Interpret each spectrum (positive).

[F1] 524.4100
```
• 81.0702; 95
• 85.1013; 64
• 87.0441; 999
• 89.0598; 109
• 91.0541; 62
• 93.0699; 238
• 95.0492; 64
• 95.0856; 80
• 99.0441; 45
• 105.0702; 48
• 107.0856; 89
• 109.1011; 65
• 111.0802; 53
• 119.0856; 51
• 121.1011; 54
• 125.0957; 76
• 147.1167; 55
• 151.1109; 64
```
Ion formula probably C34H54NO3+. This ion alone may not settle the call. (p = 0.77). tR 452 s.
Peak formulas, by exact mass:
- 151.1109 = C10H15O+
- 147.1167 = C11H15+
- 119.0856 = C9H11+
- 111.0802 = C7H11O+
- 109.1011 = C8H13+
- 107.0856 = C8H11+
- 105.0702 = C8H9+
- 99.0441 = C5H7O2+
- 95.0856 = C7H11+
- 95.0492 = C6H7O+
- 93.0699 = C7H9+
- 91.0541 = C7H7+
- 87.0441 = C4H7O2+
- 85.1013 = C6H13+
- 81.0702 = C6H9+

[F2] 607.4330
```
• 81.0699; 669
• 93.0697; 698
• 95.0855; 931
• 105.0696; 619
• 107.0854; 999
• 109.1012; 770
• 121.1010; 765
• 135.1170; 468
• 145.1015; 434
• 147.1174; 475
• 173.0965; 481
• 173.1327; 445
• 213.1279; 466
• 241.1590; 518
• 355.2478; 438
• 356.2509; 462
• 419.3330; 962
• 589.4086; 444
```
Ion formula probably C39H59O5+. This scan alone may not settle the call. (p = 0.77). tR 457 s.
Peak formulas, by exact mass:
- 356.2509 = C27H32+•
- 355.2478 = C20H35O5+
- 241.1590 = C17H21O+
- 213.1279 = C15H17O+
- 173.1327 = C13H17+
- 173.0965 = C12H13O+
- 147.1174 = C11H15+
- 145.1015 = C11H13+
- 135.1170 = C10H15+
- 109.1012 = C8H13+
- 107.0854 = C8H11+
- 105.0696 = C8H9+
- 95.0855 = C7H11+
- 93.0697 = C7H9+
- 81.0699 = C6H9+

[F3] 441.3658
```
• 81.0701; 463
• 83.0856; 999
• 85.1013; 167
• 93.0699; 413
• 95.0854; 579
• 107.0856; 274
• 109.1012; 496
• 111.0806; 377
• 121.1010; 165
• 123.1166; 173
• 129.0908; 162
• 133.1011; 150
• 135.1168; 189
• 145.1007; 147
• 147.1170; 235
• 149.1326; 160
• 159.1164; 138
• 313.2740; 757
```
Low-mass fragments fit 159.1164 C12H15+, 149.1326 C11H17+, 147.1170 C11H15+, 145.1007 C11H13+, 135.1168 C10H15+, 129.0908 C7H13O2+, 123.1166 C9H15+, 111.0806 C7H11O+, 109.1012 C8H13+, 107.0856 C8H11+, 95.0854 C7H11+, 93.0699 C7H9+, 85.1013 C6H13+, 83.0856 C6H11+, 81.0701 C6H9+. Formula: undetermined. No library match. tR 459 s.

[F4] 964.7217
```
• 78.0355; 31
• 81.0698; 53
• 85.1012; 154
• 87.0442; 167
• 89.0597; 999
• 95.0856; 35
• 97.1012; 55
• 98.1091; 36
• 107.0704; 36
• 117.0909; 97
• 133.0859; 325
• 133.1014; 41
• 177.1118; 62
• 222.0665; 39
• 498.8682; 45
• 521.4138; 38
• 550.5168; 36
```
Low-mass fragments fit 117.0909 C6H13O2+, 97.1012 C7H13+, 89.0597 C4H9O2+, 87.0442 C4H7O2+, 85.1012 C6H13+, 81.0698 C6H9+. Often a marker: 89.0597 (polyethylene glycol unit); isomers are possible. Formula: undetermined. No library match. tR 460 s.

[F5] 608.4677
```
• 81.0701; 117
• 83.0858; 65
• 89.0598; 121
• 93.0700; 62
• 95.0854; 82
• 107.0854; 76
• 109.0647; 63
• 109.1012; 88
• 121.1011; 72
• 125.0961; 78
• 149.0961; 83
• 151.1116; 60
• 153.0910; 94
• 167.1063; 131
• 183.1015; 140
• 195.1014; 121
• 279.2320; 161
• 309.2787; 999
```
Ranked ion formulas (unconfirmed): C39H62NO4+ (100% of fragment height). Under C39H62NO4+: fragments: 309.2787 C20H37O2+, 279.2320 C18H31O2+, 195.1014 C11H15O3+, 183.1015 C10H15O3+, 167.1063 C10H15O2+, 153.0910 C9H13O2+, 151.1116 C10H15O+, 149.0961 C10H13O+, 109.1012 C8H13+, 109.0647 C7H9O+, 107.0854 C8H11+, 95.0854 C7H11+, 93.0700 C7H9+, 83.0858 C6H11+, 81.0701 C6H9+. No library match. tR 460 s.

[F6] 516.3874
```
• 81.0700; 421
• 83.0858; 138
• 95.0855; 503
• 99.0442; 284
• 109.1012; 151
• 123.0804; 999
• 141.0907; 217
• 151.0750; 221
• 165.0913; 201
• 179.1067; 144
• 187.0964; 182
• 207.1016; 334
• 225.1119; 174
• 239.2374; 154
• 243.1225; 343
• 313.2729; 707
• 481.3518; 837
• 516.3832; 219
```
Ion formula probably C28H54NO7+. tR 460 s.
Peak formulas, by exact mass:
- 516.3832 = C28H54NO7+ (precursor)
- 481.3518 = C28H49O6+ (H2O + NH3 lost)
- 313.2729 = C19H37O3+
- 243.1225 = C12H19O5+
- 239.2374 = C16H31O+
- 225.1119 = C12H17O4+
- 207.1016 = C12H15O3+
- 187.0964 = C9H15O4+
- 179.1067 = C11H15O2+
- 165.0913 = C10H13O2+
- 151.0750 = C9H11O2+
- 141.0907 = C8H13O2+
- 109.1012 = C8H13+
- 99.0442 = C5H7O2+
- 95.0855 = C7H11+
- 83.0858 = C6H11+
- 81.0700 = C6H9+

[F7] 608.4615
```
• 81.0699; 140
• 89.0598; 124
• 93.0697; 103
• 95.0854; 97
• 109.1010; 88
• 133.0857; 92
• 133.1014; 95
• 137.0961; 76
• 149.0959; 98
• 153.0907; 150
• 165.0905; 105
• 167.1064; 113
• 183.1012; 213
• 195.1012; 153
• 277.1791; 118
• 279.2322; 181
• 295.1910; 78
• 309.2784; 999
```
Low-mass fragments fit 149.0959 C10H13O+, 137.0961 C9H13O+, 109.1010 C8H13+, 95.0854 C7H11+, 93.0697 C7H9+, 89.0598 C4H9O2+, 81.0699 C6H9+. Formula: undetermined. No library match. tR 460 s.

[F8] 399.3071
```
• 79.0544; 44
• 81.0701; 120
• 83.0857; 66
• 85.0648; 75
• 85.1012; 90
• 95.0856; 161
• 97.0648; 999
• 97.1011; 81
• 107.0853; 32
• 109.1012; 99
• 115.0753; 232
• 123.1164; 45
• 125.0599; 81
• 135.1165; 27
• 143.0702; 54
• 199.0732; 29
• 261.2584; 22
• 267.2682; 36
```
Low-mass fragments fit 143.0702 C7H11O3+, 125.0599 C7H9O2+, 115.0753 C6H11O2+, 109.1012 C8H13+, 97.1011 C7H13+, 97.0648 C6H9O+, 95.0856 C7H11+, 85.1012 C6H13+, 85.0648 C5H9O+, 83.0857 C6H11+, 81.0701 C6H9+. Formula: undetermined. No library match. tR 462 s.

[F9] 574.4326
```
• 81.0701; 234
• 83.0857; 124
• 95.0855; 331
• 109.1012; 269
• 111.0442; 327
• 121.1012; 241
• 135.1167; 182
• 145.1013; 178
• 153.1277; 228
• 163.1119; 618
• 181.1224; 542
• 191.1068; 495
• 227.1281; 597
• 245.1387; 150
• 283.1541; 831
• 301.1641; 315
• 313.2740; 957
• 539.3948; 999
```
Ion formula probably C31H60NO8+. tR 463 s.
Peak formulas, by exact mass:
- 539.3948 = C31H55O7+ (H2O + NH3 lost)
- 313.2740 = C19H37O3+
- 301.1641 = C15H25O6+
- 283.1541 = C15H23O5+
- 245.1387 = C12H21O5+
- 227.1281 = C12H19O4+
- 191.1068 = C12H15O2+
- 181.1224 = C11H17O2+
- 163.1119 = C11H15O+
- 153.1277 = C10H17O+
- 145.1013 = C11H13+
- 135.1167 = C10H15+
- 111.0442 = C6H7O2+
- 109.1012 = C8H13+
- 95.0855 = C7H11+
- 83.0857 = C6H11+
- 81.0701 = C6H9+

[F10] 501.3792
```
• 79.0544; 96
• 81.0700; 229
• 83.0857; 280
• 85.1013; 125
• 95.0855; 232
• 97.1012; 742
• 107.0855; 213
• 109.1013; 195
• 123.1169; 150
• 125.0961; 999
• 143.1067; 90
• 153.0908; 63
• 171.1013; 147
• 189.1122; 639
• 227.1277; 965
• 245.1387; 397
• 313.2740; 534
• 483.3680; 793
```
Ion formula probably C28H53O7+. tR 464 s.
Peak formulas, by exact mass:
- 483.3680 = C28H51O6+ (H2O lost)
- 313.2740 = C19H37O3+
- 245.1387 = C12H21O5+
- 227.1277 = C12H19O4+
- 189.1122 = C9H17O4+
- 171.1013 = C9H15O3+
- 153.0908 = C9H13O2+
- 143.1067 = C8H15O2+
- 123.1169 = C9H15+
- 109.1013 = C8H13+
- 107.0855 = C8H11+
- 97.1012 = C7H13+
- 95.0855 = C7H11+
- 85.1013 = C6H13+
- 83.0857 = C6H11+
- 81.0700 = C6H9+
- 79.0544 = C6H7+

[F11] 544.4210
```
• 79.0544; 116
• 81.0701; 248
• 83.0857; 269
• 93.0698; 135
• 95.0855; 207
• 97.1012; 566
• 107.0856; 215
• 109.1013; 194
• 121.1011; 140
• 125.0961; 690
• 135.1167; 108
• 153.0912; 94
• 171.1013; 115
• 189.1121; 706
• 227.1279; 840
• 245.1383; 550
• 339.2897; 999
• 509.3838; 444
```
Ion formula probably C30H58NO7+. tR 466 s.
Peak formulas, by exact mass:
- 509.3838 = C30H53O6+ (H2O + NH3 lost)
- 339.2897 = C21H39O3+
- 245.1383 = C12H21O5+
- 227.1279 = C12H19O4+
- 189.1121 = C9H17O4+
- 171.1013 = C9H15O3+
- 153.0912 = C9H13O2+
- 135.1167 = C10H15+
- 109.1013 = C8H13+
- 107.0856 = C8H11+
- 97.1012 = C7H13+
- 95.0855 = C7H11+
- 93.0698 = C7H9+
- 83.0857 = C6H11+
- 81.0701 = C6H9+
- 79.0544 = C6H7+

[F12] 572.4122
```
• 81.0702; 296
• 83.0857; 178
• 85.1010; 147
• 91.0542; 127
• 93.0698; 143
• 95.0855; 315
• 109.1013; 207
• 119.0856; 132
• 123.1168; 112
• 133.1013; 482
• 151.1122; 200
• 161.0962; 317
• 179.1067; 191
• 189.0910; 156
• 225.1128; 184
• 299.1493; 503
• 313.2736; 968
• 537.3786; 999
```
Low-mass fragments fit 151.1122 C10H15O+, 123.1168 C9H15+, 119.0856 C9H11+, 109.1013 C8H13+, 95.0855 C7H11+, 93.0698 C7H9+, 91.0542 C7H7+, 85.1010 C6H13+, 83.0857 C6H11+, 81.0702 C6H9+. Formula: undetermined. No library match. tR 466 s.

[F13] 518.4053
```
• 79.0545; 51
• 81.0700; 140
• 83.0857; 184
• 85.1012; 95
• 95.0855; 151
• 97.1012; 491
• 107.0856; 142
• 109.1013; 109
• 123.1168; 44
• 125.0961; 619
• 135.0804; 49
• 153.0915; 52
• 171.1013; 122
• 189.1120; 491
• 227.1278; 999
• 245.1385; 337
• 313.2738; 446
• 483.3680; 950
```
Ion formula probably C28H56NO7+. tR 466 s.
Peak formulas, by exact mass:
- 483.3680 = C28H51O6+ (H2O + NH3 lost)
- 313.2738 = C19H37O3+
- 245.1385 = C12H21O5+
- 227.1278 = C12H19O4+
- 189.1120 = C9H17O4+
- 171.1013 = C9H15O3+
- 153.0915 = C9H13O2+
- 123.1168 = C9H15+
- 109.1013 = C8H13+
- 107.0856 = C8H11+
- 97.1012 = C7H13+
- 95.0855 = C7H11+
- 85.1012 = C6H13+
- 83.0857 = C6H11+
- 81.0700 = C6H9+
- 79.0545 = C6H7+

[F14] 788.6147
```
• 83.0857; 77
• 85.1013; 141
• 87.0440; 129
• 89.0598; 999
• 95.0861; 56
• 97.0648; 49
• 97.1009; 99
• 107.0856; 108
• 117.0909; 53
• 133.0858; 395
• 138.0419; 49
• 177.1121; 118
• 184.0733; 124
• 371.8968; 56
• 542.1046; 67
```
Low-mass fragments fit 117.0909 C6H13O2+, 107.0856 C8H11+, 97.1009 C7H13+, 95.0861 C7H11+, 89.0598 C4H9O2+, 87.0440 C4H7O2+, 85.1013 C6H13+, 83.0857 C6H11+. Often a marker: 89.0598 (polyethylene glycol unit); isomers are possible. Formula: undetermined. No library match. tR 466 s.

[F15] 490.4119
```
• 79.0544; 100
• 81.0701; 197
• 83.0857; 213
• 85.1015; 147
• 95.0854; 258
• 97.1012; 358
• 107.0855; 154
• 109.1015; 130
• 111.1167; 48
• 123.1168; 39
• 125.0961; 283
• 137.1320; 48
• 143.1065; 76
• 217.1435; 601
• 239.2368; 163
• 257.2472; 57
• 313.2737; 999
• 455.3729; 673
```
Ion formula probably C27H56NO6+. tR 466 s.
Peak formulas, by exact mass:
- 455.3729 = C27H51O5+ (H2O + NH3 lost)
- 313.2737 = C19H37O3+
- 257.2472 = C16H33O2+
- 239.2368 = C16H31O+
- 217.1435 = C11H21O4+
- 143.1065 = C8H15O2+
- 137.1320 = C10H17+
- 111.1167 = C8H15+
- 109.1015 = C8H13+
- 107.0855 = C8H11+
- 97.1012 = C7H13+
- 95.0854 = C7H11+
- 85.1015 = C6H13+
- 83.0857 = C6H11+
- 81.0701 = C6H9+
- 79.0544 = C6H7+

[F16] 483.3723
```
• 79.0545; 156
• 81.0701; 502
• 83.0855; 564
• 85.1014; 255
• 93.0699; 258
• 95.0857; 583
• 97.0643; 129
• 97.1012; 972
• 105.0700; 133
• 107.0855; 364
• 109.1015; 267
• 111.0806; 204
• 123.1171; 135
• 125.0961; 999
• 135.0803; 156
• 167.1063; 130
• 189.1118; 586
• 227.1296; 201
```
Low-mass fragments fit 123.1171 C9H15+, 111.0806 C7H11O+, 109.1015 C8H13+, 107.0855 C8H11+, 105.0700 C8H9+, 97.1012 C7H13+, 95.0857 C7H11+, 93.0699 C7H9+, 85.1014 C6H13+, 83.0855 C6H11+, 81.0701 C6H9+, 79.0545 C6H7+. Formula: undetermined. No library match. tR 467 s.

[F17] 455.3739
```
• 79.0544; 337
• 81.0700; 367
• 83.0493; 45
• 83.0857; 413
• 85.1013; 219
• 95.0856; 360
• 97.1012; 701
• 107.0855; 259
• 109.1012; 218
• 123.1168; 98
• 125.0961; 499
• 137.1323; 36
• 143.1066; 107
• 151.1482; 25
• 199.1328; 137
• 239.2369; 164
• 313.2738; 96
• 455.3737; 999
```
Ion formula probably C27H51O5+. This ion alone may not settle the call. (p = 0.69). tR 468 s.
Peak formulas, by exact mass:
- 455.3737 = C27H51O5+ (precursor)
- 313.2738 = C19H37O3+
- 239.2369 = C16H31O+
- 199.1328 = C11H19O3+
- 143.1066 = C8H15O2+
- 137.1323 = C10H17+
- 123.1168 = C9H15+
- 109.1012 = C8H13+
- 107.0855 = C8H11+
- 97.1012 = C7H13+
- 95.0856 = C7H11+
- 85.1013 = C6H13+
- 83.0857 = C6H11+
- 83.0493 = C5H7O+
- 81.0700 = C6H9+
- 79.0544 = C6H7+

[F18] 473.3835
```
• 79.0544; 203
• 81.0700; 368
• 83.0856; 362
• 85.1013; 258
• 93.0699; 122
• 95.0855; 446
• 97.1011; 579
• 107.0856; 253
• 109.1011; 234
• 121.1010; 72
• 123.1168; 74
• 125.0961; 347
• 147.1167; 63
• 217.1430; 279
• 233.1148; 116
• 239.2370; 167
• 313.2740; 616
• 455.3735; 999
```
Ion formula probably C27H53O6+. tR 468 s.
Peak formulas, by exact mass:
- 455.3735 = C27H51O5+ (H2O lost)
- 313.2740 = C19H37O3+
- 239.2370 = C16H31O+
- 217.1430 = C11H21O4+
- 147.1167 = C11H15+
- 123.1168 = C9H15+
- 109.1011 = C8H13+
- 107.0856 = C8H11+
- 97.1011 = C7H13+
- 95.0855 = C7H11+
- 93.0699 = C7H9+
- 85.1013 = C6H13+
- 83.0856 = C6H11+
- 81.0700 = C6H9+
- 79.0544 = C6H7+

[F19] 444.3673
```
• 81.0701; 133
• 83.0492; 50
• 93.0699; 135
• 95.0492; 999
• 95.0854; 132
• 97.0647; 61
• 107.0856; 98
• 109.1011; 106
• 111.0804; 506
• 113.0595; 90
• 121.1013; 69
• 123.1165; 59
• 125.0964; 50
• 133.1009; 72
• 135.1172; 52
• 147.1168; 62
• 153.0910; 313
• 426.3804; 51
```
Ranked ion formulas (unconfirmed): C25H50NO5+ (94% of fragment height). Under C25H50NO5+: peaks explained: 153.0910 C9H13O2+, 147.1168 C11H15+, 135.1172 C10H15+, 123.1165 C9H15+, 113.0595 C6H9O2+, 111.0804 C7H11O+, 109.1011 C8H13+, 107.0856 C8H11+, 97.0647 C6H9O+, 95.0854 C7H11+, 95.0492 C6H7O+, 93.0699 C7H9+, 83.0492 C5H7O+, 81.0701 C6H9+. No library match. tR 469 s.

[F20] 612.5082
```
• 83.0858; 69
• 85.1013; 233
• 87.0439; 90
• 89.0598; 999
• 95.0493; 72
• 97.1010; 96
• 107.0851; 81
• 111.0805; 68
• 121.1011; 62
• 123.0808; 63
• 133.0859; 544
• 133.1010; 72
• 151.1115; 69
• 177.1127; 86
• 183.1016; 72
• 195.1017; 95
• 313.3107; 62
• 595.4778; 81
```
Low-mass fragments fit 151.1115 C10H15O+, 111.0805 C7H11O+, 107.0851 C8H11+, 97.1010 C7H13+, 95.0493 C6H7O+, 89.0598 C4H9O2+, 87.0439 C4H7O2+, 85.1013 C6H13+, 83.0858 C6H11+. Often a marker: 89.0598 (polyethylene glycol unit); isomers are possible. Formula: undetermined. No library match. tR 472 s.

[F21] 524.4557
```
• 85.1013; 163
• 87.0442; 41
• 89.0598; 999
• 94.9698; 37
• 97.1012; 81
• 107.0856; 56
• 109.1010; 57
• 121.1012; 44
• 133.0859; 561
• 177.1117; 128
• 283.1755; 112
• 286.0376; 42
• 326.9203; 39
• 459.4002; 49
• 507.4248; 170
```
Low-mass fragments fit 109.1010 C8H13+, 107.0856 C8H11+, 97.1012 C7H13+, 89.0598 C4H9O2+, 85.1013 C6H13+. Often a marker: 89.0598 (polyethylene glycol unit); isomers are possible. Formula: undetermined. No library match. tR 475 s.

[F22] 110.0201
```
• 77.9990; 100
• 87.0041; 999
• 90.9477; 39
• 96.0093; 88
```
Likely magnesium adduct ion: MgC2H4N3O+. This scan alone may not settle the call. (p = 0.90). tR 476 s.

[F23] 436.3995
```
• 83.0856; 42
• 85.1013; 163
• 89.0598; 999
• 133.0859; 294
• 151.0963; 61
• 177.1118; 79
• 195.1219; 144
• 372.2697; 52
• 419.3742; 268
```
[M+NH4]+ of C24H50O5; probably 2-[2-[2-(2-hexadecoxyethoxy)ethoxy]ethoxy]ethanol, CCCCCCCCCCCCCCCCOCCOCCOCCOCCO or a near isomer. (p = 0.73). tR 478 s.
Peak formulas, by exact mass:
- 419.3742 = C24H51O5+ (NH3 lost)
- 195.1219 = C8H19O5+
- 151.0963 = C6H15O4+
- 85.1013 = C6H13+
- 83.0856 = C6H11+
Candidates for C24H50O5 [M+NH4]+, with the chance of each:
- 2-[2-[2-(2-hexadecoxyethoxy)ethoxy]ethoxy]ethanol, CCCCCCCCCCCCCCCCOCCOCCOCCOCCO, p=0.73
- none of these, p=0.27

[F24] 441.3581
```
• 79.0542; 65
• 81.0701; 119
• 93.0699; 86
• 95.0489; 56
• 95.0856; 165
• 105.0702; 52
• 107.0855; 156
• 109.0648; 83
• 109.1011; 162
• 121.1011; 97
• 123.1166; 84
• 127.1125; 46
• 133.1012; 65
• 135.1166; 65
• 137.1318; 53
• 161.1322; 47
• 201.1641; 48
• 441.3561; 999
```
Ranked ion formulas (unconfirmed): C26H49O5+ (92% of fragment height). Top candidate: [M+H]+ of C26H48O5. Under C26H49O5+: fragment formulas: 201.1641 C15H21+, 161.1322 C12H17+, 137.1318 C10H17+, 135.1166 C10H15+, 127.1125 C8H15O+, 123.1166 C9H15+, 109.1011 C8H13+, 109.0648 C7H9O+, 107.0855 C8H11+, 105.0702 C8H9+, 95.0856 C7H11+, 95.0489 C6H7O+, 93.0699 C7H9+, 81.0701 C6H9+, 79.0542 C6H7+. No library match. tR 479 s.

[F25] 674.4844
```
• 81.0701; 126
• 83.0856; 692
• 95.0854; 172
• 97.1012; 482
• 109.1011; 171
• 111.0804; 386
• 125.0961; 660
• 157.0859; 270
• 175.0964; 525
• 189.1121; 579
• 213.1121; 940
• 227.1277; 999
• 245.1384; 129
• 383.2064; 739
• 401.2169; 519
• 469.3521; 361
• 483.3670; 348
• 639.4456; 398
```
Ion formula probably C36H68NO10+. tR 479 s.
Peak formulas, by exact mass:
- 639.4456 = C36H63O9+ (H2O + NH3 lost)
- 483.3670 = C28H51O6+
- 469.3521 = C27H49O6+
- 401.2169 = C20H33O8+
- 245.1384 = C12H21O5+
- 227.1277 = C12H19O4+
- 213.1121 = C11H17O4+
- 189.1121 = C9H17O4+
- 175.0964 = C8H15O4+
- 157.0859 = C8H13O3+
- 111.0804 = C7H11O+
- 109.1011 = C8H13+
- 97.1012 = C7H13+
- 95.0854 = C7H11+
- 83.0856 = C6H11+
- 81.0701 = C6H9+

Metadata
Species named by the depositors: Homo sapiens
Instrument: Q Exactive
Setting: house
Extract: ethanol
Material: surface swab
Study: Homechem LCMS data
Accession: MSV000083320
